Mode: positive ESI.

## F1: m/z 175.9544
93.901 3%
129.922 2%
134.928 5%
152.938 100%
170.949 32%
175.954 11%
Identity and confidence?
Reads as inorganic or metal-containing ion. Estimated probability 0.80. Eluted at 517 s.

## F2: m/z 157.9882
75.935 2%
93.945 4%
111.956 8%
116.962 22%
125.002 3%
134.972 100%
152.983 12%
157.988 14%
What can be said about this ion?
Reads as inorganic or metal-containing ion. Estimated probability 0.80. Eluted at 520 s.

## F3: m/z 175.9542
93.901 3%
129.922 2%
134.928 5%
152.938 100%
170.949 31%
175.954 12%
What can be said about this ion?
Reads as inorganic or metal-containing ion. Estimated probability 0.80. Eluted at 523 s.

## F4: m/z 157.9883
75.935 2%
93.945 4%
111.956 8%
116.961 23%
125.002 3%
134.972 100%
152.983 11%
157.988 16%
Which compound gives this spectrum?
Reads as inorganic or metal-containing ion. Estimated probability 0.80. Eluted at 534 s.

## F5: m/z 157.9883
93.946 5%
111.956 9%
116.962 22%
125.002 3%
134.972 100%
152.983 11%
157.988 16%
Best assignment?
Reads as inorganic or metal-containing ion. Estimated probability 0.80. Eluted at 536 s.

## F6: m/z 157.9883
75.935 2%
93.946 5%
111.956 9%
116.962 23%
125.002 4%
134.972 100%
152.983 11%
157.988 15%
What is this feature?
Reads as inorganic or metal-containing ion. Estimated probability 0.80. Eluted at 550 s.

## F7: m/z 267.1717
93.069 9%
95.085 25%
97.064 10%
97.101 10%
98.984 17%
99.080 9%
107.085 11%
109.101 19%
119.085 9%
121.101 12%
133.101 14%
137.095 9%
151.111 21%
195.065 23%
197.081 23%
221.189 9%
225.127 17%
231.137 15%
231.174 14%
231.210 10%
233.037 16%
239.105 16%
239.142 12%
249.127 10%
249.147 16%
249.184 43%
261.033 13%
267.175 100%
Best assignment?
Low-mass fragments fit 151.111 C10H15O+, 137.095 C9H13O+, 133.101 C10H13+, 121.101 C9H13+, 119.085 C9H11+, 109.101 C8H13+, 107.085 C8H11+, 99.080 C6H11O+, 97.101 C7H13+, 97.064 C6H9O+, 95.085 C7H11+, 93.069 C7H9+. Eluted at 554 s.

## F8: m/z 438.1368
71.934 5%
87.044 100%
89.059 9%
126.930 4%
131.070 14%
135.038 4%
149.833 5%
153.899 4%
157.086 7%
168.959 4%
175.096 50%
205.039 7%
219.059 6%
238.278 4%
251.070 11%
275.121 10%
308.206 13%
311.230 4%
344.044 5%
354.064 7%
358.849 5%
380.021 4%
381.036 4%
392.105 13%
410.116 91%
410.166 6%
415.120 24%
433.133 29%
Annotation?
Low-mass fragments fit 157.086 C8H13O3+, 131.070 C6H11O3+, 89.059 C4H9O2+, 87.044 C4H7O2+. Candidate ion formulas, none certain: C24H24NO5S+ 0.29. Eluted at 555 s.

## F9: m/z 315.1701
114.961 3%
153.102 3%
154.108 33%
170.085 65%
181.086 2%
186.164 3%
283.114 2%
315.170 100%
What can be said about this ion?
Low-mass fragments fit 154.108 C6H12N5+, 153.102 C8H13N2O+. Eluted at 560 s.

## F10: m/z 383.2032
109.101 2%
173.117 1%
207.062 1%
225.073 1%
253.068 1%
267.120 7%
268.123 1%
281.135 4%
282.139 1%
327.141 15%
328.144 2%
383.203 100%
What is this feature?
[M+Na]+ of C18H32O7, probably Tributyl citrate, CCCCOC(=O)CC(O)(CC(=O)OCCCC)C(=O)OCCCC. Estimated probability 0.86. Eluted at 581 s.
Peaks: 109.101 C8H13+ | 173.117 C9H17O3+ | 207.062 C9H12NaO4+ | 267.120 C12H20NaO5+ | 281.135 C13H22NaO5+ | 327.141 C14H24NaO7+ loss of C4H8 | 383.203 C18H32NaO7+ (precursor)
Ranked candidates for C18H32O7 [M+Na]+: Tributyl citrate, CCCCOC(=O)CC(O)(CC(=O)OCCCC)C(=O)OCCCC: 86% | tris(2-methylpropyl) 2-hydroxypropane-1,2,3-tricarboxylate, CC(C)COC(=O)CC(O)(CC(=O)OCC(C)C)C(=O)OCC(C)C: 6% | none of these: 8%

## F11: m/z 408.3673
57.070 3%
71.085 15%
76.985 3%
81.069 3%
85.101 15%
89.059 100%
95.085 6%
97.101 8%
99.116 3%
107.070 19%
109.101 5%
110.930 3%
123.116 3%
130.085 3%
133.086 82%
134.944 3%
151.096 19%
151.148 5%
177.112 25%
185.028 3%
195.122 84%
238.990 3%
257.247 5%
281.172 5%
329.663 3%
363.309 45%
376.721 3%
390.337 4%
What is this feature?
[M+NH4]+ of C22H46O5; a weak lead is 2-[2-[2-(2-tetradecoxyethoxy)ethoxy]ethoxy]ethanol, CCCCCCCCCCCCCCOCCOCCOCCOCCO or something close to it. Class: Organooxygen compounds. Estimated probability 0.68. Eluted at 628 s.
Peaks: 71.085 C5H11+ | 85.101 C6H13+ | 95.085 C7H11+ | 97.101 C7H13+ | 107.070 C4H11O3+ | 109.101 C8H13+ | 151.096 C6H15O4+ | 151.148 C11H19+ | 195.122 C8H19O5+ | 363.309 C20H43O5+ loss of C2H7N
Ranked candidates for C22H46O5 [M+NH4]+: 2-[2-[2-(2-tetradecoxyethoxy)ethoxy]ethoxy]ethanol, CCCCCCCCCCCCCCOCCOCCOCCOCCO: 68% | none of these: 32%

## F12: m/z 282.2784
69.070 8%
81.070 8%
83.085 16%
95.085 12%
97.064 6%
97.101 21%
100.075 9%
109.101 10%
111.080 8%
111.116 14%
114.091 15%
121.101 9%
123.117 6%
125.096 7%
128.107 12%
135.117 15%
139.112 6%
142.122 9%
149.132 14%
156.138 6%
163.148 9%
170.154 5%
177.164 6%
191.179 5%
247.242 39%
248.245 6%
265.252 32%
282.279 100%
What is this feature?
A weak lead: FA 18:1 amide, C18H35NO, [M+H]+. Estimated probability 0.51. Eluted at 631 s.
Peaks: 69.070 C5H9+ | 81.070 C6H9+ | 83.085 C6H11+ | 95.085 C7H11+ | 97.064 C6H9O+ | 97.101 C7H13+ | 100.075 C5H10NO+ | 109.101 C8H13+ | 111.080 C7H11O+ | 111.116 C8H15+ | 114.091 C6H12NO+ | 121.101 C9H13+ | 123.117 C9H15+ | 125.096 C8H13O+ | 128.107 C7H14NO+ | 135.117 C10H15+ | 139.112 C9H15O+ | 142.122 C8H16NO+ | 149.132 C11H17+ | 156.138 C9H18NO+ | 170.154 C10H20NO+ | 247.242 C18H31+ loss of H2O + NH3 | 265.252 C18H33O+ loss of NH3 | 282.279 C18H36NO+ (precursor)

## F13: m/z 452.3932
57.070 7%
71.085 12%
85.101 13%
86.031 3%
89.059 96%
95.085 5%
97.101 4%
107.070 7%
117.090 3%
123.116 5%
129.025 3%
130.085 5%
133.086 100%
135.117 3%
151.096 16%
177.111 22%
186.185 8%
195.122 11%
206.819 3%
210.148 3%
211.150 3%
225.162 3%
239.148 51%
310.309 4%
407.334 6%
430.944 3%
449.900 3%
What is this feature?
[M+NH4]+ of C24H50O6; probably CCCCCCCCCCCCCCOCCOCCOCCOCCOCCO or a near isomer. Estimated probability 0.73. Eluted at 642 s.
Peaks: 57.070 C4H9+ | 71.085 C5H11+ | 85.101 C6H13+ | 95.085 C7H11+ | 97.101 C7H13+ | 107.070 C4H11O3+ | 123.116 C9H15+ | 151.096 C6H15O4+ | 186.185 C11H24NO+ | 195.122 C8H19O5+ | 239.148 C10H23O6+
Ranked candidates for C24H50O6 [M+NH4]+: CCCCCCCCCCCCCCOCCOCCOCCOCCOCCO: 73% | none of these: 27%

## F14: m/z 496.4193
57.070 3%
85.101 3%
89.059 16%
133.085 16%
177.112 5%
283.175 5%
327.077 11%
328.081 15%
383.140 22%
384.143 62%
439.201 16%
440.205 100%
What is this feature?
Best ion formula, uncertain: C26H58NO7+. Some main peaks are unassigned, so the spectrum may be mixed. Eluted at 649 s.

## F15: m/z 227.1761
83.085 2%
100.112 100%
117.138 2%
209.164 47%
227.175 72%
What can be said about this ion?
Tentatively 1,8-diazacyclotetradecane-2,7-dione, O=C1CCCCC(=O)NCCCCCCN1 (C12H22N2O2, [M+H]+). Estimated probability 0.65. Eluted at 659 s.
Peaks: 100.112 C6H14N+ | 209.164 C12H21N2O+ loss of H2O | 227.175 C12H23N2O2+ (precursor)
Ranked candidates for C12H22N2O2 [M+H]+: 1,8-diazacyclotetradecane-2,7-dione, O=C1CCCCC(=O)NCCCCCCN1: 65% | none of these: 35%

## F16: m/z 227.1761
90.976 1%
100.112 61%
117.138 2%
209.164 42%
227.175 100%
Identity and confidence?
Tentatively 1,8-diazacyclotetradecane-2,7-dione, O=C1CCCCC(=O)NCCCCCCN1 (C12H22N2O2, [M+H]+). Estimated probability 0.65. Eluted at 682 s.
Peaks: 100.112 C6H14N+ | 209.164 C12H21N2O+ loss of H2O | 227.175 C12H23N2O2+ (precursor)
Ranked candidates for C12H22N2O2 [M+H]+: 1,8-diazacyclotetradecane-2,7-dione, O=C1CCCCC(=O)NCCCCCCN1: 65% | none of these: 35%

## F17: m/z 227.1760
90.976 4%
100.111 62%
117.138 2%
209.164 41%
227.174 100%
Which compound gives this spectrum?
Tentatively 1,8-diazacyclotetradecane-2,7-dione, O=C1CCCCC(=O)NCCCCCCN1 (C12H22N2O2, [M+H]+). Estimated probability 0.65. Eluted at 696 s.
Peaks: 100.111 C6H14N+ | 209.164 C12H21N2O+ loss of H2O | 227.174 C12H23N2O2+ (precursor)
Ranked candidates for C12H22N2O2 [M+H]+: 1,8-diazacyclotetradecane-2,7-dione, O=C1CCCCC(=O)NCCCCCCN1: 65% | none of these: 35%

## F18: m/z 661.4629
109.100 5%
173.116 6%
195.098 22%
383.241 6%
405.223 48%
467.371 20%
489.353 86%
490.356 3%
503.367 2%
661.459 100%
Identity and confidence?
Low-mass fragments fit 109.100 C8H13+. Candidate ion formulas, none certain: C37H66NaO8+ 0.23. Eluted at 699 s.

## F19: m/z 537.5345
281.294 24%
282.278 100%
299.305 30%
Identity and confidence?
[M+H]+ of C34H68N2O2; probably N-[2-(hexadecanoylamino)ethyl]hexadecanamide, CCCCCCCCCCCCCCCC(=O)NCCNC(=O)CCCCCCCCCCCCCCC or a near isomer. Estimated probability 0.73. Eluted at 708 s.
Peaks: 281.294 C18H37N2+ | 282.278 C18H36NO+ | 299.305 C18H39N2O+
Ranked candidates for C34H68N2O2 [M+H]+: N-[2-(hexadecanoylamino)ethyl]hexadecanamide, CCCCCCCCCCCCCCCC(=O)NCCNC(=O)CCCCCCCCCCCCCCC: 73% | 2-hexyl-N-[2-(2-hexyldecanoylamino)ethyl]decanamide, CCCCCCCCC(CCCCCC)C(=O)NCCNC(=O)C(CCCCCC)CCCCCCCC: 4% | none of these: 23%

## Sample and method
Source given for the study: environmental samples
Instrument: LTQ Orbitrap Elite
Sample: material: sea spray aerosol on filter
Data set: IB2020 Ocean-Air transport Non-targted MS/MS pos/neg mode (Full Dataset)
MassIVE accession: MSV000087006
